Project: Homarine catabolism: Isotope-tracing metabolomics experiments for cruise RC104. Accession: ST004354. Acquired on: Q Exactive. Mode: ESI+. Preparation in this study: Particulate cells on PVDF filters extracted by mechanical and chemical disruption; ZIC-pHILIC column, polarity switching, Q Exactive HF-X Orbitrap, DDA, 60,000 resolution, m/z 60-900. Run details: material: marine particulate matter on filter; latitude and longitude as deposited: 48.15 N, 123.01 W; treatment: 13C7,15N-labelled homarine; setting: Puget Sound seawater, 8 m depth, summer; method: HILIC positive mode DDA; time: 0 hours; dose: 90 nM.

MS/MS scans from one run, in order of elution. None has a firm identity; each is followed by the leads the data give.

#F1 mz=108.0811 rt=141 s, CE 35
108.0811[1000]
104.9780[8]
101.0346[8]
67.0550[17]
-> Ion formula probably C7H10N+. (p = 0.54)

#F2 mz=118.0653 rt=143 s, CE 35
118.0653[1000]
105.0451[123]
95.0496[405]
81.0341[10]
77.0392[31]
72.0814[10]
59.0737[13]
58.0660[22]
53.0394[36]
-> Ion formula probably C8H8N+.

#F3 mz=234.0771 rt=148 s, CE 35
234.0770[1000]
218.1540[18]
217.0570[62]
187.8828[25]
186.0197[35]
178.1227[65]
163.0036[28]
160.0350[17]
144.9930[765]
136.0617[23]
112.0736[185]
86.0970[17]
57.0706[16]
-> Tentatively C[N+](C)(CCO)CCCS(=O)(=O)[O-] (C7H17NO4S, [M+Na]+). (p = 0.54).
Chance of each structure for C7H17NO4S [M+Na]+: C[N+](C)(CCO)CCCS(=O)(=O)[O-] (0.54) | none of these (0.46)

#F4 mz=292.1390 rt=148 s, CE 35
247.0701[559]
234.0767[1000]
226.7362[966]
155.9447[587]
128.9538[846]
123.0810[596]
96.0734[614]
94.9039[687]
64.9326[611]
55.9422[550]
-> Ion formula probably C12H22NO7+. This scan alone may not settle the call. Much of the strong signal is not assigned to this ion.

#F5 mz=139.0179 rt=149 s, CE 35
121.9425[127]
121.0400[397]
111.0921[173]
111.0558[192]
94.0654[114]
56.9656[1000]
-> Probably not a sample metabolite as such: calcium adduct ion, CaC4H7N2O+. This scan alone may not settle the call. (p = 0.90)

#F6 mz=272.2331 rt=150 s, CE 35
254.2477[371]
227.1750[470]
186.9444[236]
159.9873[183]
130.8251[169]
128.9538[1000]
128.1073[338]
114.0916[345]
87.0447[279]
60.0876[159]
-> Mass differences fit C2H7N to 227.1750. Small ions: 128.1073 C7H14NO+, 114.0916 C6H12NO+, 87.0447 C4H7O2+. Formula: undetermined. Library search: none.

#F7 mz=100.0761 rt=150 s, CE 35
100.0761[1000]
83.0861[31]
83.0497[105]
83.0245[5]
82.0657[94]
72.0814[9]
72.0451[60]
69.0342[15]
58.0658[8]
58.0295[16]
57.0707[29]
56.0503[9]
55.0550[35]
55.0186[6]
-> Mass differences fit NH3 to 83.0497, H2O to 82.0657, C2H4 to 72.0451, CH3NO to 55.0550. Likely formula C5H9NO ([M+H]+, ion C5H10NO+). (p = 0.87).
Chance of each structure for C5H9NO [M+H]+: Butyl isocyanate, CCCCN=C=O (0.16) | 4-ethylazetidin-2-one, CCC1CC(=O)N1 (0.07) | none of these (0.77)

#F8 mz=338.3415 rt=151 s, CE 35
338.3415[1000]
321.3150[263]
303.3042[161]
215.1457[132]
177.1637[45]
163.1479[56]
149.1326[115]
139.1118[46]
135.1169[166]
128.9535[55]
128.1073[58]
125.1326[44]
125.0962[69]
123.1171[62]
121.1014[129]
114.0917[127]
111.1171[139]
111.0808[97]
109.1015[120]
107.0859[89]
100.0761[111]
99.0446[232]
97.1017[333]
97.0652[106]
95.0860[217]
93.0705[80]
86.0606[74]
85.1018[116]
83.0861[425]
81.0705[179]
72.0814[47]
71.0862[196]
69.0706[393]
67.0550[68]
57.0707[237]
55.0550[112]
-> Mass differences fit NH3 to 321.3150. Likely formula C22H43NO ([M+H]+, ion C22H44NO+). (p = 0.94)

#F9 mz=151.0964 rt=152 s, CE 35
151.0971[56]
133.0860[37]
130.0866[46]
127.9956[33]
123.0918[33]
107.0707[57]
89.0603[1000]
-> [M+H]+ of C6H14O4, probably Triethylene glycol, OCCOCCOCCO. (p = 0.80).
Chance of each structure for C6H14O4 [M+H]+: Triethylene glycol, OCCOCCOCCO (0.80) | none of these (0.20)

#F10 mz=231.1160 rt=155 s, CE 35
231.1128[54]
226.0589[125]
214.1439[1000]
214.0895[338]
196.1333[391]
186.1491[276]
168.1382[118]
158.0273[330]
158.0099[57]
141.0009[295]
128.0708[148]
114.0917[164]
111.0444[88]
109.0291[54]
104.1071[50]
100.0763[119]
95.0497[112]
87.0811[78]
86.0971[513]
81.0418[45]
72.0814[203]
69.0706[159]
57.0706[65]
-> Mass differences fit NH3 to 214.0895. Ion formula probably C10H19N2O2S+. (p = 0.62)

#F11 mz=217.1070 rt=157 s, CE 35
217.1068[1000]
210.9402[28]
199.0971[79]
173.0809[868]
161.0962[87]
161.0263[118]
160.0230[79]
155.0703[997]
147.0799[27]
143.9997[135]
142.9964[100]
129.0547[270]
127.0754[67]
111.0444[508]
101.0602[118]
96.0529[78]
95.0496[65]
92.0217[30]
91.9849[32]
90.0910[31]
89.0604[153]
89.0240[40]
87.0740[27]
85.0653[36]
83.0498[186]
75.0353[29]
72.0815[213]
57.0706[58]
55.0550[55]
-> Tentatively Lactone G (AA-DEG), O=C1CCCCC(=O)OCCOCCO1 (C10H16O5, [M+H]+). (p = 0.60).
Chance of each structure for C10H16O5 [M+H]+: Lactone G (AA-DEG), O=C1CCCCC(=O)OCCOCCO1 (0.60) | none of these (0.40)

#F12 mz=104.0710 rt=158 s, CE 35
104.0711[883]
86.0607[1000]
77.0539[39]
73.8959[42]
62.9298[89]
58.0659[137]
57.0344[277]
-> Mass differences fit H2O to 86.0607, CH2O2 to 58.0659. [M+H]+ of C4H9NO2, probably 3-aminoisobutanoic acid, CC(CN)C(=O)O. (p = 0.80).
Chance of each structure for C4H9NO2 [M+H]+: 3-aminoisobutanoic acid, CC(CN)C(=O)O (0.80) | none of these (0.20)

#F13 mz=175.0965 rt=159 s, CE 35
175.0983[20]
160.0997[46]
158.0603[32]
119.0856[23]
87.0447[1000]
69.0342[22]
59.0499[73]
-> Likely formula C8H14O4 ([M+H]+, ion C8H15O4+). (p = 0.88)

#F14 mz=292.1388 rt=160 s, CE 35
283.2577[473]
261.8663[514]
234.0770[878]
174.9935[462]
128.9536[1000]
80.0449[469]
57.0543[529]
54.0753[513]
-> Ion formula probably C12H22NO7+. This scan alone may not settle the call. Much of the strong signal is not assigned to this ion.

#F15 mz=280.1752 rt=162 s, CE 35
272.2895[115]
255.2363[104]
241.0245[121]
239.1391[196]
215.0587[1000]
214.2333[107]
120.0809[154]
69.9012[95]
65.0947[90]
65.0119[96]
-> Ion formula probably C12H26NO6+. This scan alone may not settle the call. Much of the strong signal is not assigned to this ion.

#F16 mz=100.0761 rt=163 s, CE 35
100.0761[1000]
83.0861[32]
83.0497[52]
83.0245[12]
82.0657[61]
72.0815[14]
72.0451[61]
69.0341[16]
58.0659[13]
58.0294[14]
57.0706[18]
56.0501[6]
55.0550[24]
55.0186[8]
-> Mass differences fit NH3 to 83.0497, H2O to 82.0657, C2H4 to 72.0451, CH3NO to 55.0550. Likely formula C5H9NO ([M+H]+, ion C5H10NO+). (p = 0.88).
Chance of each structure for C5H9NO [M+H]+: Butyl isocyanate, CCCCN=C=O (0.17) | 4-ethylazetidin-2-one, CCC1CC(=O)N1 (0.07) | none of these (0.76)
